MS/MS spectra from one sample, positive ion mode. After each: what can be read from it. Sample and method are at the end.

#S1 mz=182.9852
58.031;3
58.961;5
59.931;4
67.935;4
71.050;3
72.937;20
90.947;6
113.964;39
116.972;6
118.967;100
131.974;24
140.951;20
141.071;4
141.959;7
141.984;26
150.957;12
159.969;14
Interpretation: Likely inorganic or metal-containing ion. Retention 5.6 min.

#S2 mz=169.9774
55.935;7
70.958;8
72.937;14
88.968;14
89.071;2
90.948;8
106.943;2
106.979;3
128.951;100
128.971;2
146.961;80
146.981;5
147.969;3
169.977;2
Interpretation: Likely inorganic or metal-containing ion. Retention 5.4 min.

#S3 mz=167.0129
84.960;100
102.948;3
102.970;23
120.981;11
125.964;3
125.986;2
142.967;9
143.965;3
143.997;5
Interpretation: Likely inorganic or metal-containing ion. Retention 5.3 min.

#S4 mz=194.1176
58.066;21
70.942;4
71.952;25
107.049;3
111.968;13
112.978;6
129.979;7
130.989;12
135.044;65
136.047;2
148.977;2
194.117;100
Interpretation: Ion C11H16NO2+, likely [M]+ of C11H16NO2; structure open. Retention 5.6 min.
Structure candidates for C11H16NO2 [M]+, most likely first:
- 0.48 (4-carboxyphenyl)methyl-trimethylazanium, C[N+](C)(C)Cc1ccc(C(=O)O)cc1
- 0.03 (3-carboxyphenyl)methyl-trimethylazanium, C[N+](C)(C)Cc1cccc(C(=O)O)c1
- 0.49 none of these
Peaks:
- 58.066 = C3H8N+
- 107.049 = C7H7O+
- 135.044 = C8H7O2+
- 194.117 = precursor

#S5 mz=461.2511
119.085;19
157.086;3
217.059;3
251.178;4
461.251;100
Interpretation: Best ion formula, uncertain: C24H38NaO7+. Retention 5.5 min.
Peaks:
- 119.085 = C9H11+
- 157.086 = C8H13O3+
- 461.251 = precursor

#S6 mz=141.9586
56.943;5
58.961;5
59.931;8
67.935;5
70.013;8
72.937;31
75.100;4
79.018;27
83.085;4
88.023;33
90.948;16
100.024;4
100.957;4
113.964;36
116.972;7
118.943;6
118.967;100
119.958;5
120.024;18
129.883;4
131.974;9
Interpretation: Likely inorganic or metal-containing ion. Retention 5.6 min.

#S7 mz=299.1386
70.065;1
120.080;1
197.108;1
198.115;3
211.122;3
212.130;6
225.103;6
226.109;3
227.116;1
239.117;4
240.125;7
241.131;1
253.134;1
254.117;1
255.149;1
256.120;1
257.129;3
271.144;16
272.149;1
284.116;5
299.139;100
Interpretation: Best ion formula, uncertain: C17H19N2O3+. This scan alone may not settle the call. Retention 5.6 min.
Peaks:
- 120.080 = C8H10N+
- 197.108 = C13H13N2+
- 198.115 = C13H14N2+•
- 225.103 = C14H13N2O+
- 239.117 = C15H15N2O+
- 240.125 = C15H16N2O+•
- 253.134 = C16H17N2O+
- 254.117 = C16H16NO2+
- 255.149 = C16H19N2O+
- 257.129 = C15H17N2O2+
- 271.144 = C16H19N2O2+
- 284.116 = C16H16N2O3+•
- 299.139 = precursor

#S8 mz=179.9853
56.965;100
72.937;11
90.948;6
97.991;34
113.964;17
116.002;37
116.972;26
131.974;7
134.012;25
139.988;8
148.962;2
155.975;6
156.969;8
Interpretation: Likely inorganic or metal-containing ion. Retention 5.6 min.

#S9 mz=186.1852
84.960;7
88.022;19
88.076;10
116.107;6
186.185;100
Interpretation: Ion C11H24NO+, likely [M+H]+ of C11H23NO; structure open. Retention 5.5 min.

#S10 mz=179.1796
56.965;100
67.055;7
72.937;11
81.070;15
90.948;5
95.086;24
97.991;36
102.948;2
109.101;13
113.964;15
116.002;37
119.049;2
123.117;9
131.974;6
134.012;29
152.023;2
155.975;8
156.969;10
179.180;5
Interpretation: Composition C13H23+; not identified further. This scan alone may not settle the call. Some main peaks are unassigned, so the spectrum may be mixed. Retention 5.5 min.

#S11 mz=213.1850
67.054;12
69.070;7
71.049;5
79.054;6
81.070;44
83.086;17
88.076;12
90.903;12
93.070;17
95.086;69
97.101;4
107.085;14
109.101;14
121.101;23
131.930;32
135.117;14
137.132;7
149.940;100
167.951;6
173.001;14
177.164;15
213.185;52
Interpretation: Ion C13H25O2+, likely [M+H]+ of C13H24O2; structure open. Retention 5.4 min.
Peaks:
- 67.054 = C5H7+
- 69.070 = C5H9+
- 71.049 = C4H7O+
- 79.054 = C6H7+
- 81.070 = C6H9+
- 83.086 = C6H11+
- 93.070 = C7H9+
- 95.086 = C7H11+
- 97.101 = C7H13+
- 107.085 = C8H11+
- 109.101 = C8H13+
- 135.117 = C10H15+
- 137.132 = C10H17+
- 177.164 = C13H21+
- 213.185 = precursor

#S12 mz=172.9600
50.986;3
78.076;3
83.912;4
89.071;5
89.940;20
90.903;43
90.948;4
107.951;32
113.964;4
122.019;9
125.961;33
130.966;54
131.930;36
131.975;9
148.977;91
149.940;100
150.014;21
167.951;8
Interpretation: Likely inorganic or metal-containing ion. Retention 5.4 min.

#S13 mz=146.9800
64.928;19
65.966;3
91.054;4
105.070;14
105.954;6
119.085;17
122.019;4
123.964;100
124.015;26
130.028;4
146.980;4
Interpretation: Likely inorganic or metal-containing ion. This scan alone may not settle the call. Retention 5.3 min.

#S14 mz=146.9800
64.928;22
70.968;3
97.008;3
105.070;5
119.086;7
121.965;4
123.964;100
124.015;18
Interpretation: Likely inorganic or metal-containing ion. This scan alone may not settle the call. Retention 5.8 min.

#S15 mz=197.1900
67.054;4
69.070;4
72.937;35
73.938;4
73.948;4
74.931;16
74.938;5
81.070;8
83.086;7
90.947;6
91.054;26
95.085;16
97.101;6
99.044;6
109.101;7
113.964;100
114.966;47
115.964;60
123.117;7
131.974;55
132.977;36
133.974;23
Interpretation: Composition C13H25O+; not identified further. Another ion of the same compound would help confirm this. Some main peaks are unassigned, so the spectrum may be mixed. Retention 5.5 min.

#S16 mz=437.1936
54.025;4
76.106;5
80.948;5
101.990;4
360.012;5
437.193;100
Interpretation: Best ion formula, uncertain: C24H30NaO6+. This scan alone may not settle the call. Retention 5.3 min.

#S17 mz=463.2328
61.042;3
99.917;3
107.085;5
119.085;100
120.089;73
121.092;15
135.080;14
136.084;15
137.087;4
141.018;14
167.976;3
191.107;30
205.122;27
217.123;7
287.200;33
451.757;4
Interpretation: Best ion formula, uncertain: C25H35O8+. This scan alone may not settle the call. Retention 5.6 min.
Peaks:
- 107.085 = C8H11+
- 119.085 = C9H11+
- 135.080 = C9H11O+
- 141.018 = C6H5O4+
- 191.107 = C12H15O2+
- 205.122 = C13H17O2+
- 217.123 = C14H17O2+
- 287.200 = C19H27O2+

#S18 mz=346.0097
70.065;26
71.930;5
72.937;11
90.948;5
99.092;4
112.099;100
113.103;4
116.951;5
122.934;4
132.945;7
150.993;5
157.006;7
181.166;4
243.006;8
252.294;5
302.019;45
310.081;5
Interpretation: Precursor loses CO2 to 302.019. By mass alone: 70.065 C4H8N+. Commonly read as 70.065 (proline immonium), though other structures fit. Retention 5.7 min.

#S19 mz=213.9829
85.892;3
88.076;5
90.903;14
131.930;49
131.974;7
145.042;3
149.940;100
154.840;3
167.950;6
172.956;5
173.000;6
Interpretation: Likely inorganic or metal-containing ion. Retention 5.7 min.

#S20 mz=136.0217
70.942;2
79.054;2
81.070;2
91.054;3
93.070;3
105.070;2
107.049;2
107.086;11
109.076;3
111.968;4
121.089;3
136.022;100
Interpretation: Best ion formula, uncertain: C7H6NS+. Retention 5.7 min.

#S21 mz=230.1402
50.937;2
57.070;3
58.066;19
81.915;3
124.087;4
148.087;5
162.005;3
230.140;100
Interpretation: Ion C12H16N5+, likely [M+H]+ of C12H15N5; structure open. This scan alone may not settle the call. Retention 5.5 min.
Peaks:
- 57.070 = C4H9+
- 58.066 = C3H8N+
- 124.087 = C6H10N3+
- 148.087 = C8H10N3+
- 230.140 = precursor

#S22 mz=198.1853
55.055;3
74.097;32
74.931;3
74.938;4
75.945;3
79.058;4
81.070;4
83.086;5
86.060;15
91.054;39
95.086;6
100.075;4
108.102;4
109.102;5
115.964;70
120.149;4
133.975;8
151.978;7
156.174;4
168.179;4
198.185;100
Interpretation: Composition C12H24NO+; not identified further. This scan alone may not settle the call. Retention 5.5 min.
Peaks:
- 55.055 = C4H7+
- 74.097 = C4H12N+
- 81.070 = C6H9+
- 83.086 = C6H11+
- 86.060 = C4H8NO+
- 91.054 = C7H7+
- 95.086 = C7H11+
- 100.075 = C5H10NO+
- 109.102 = C8H13+
- 156.174 = C10H22N+
- 198.185 = precursor

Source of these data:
Sample origin: Homo sapiens
Mass spectrometer: Q Exactive
Sample metadata: method: C18 positive mode Q Exactive; material: blood plasma; sampling clock time: 5:20; clinical group: sleep deprivation; time: Visit2; extract: methanol-water (4:1)
Data set: ONR Primary - Human-Plasma
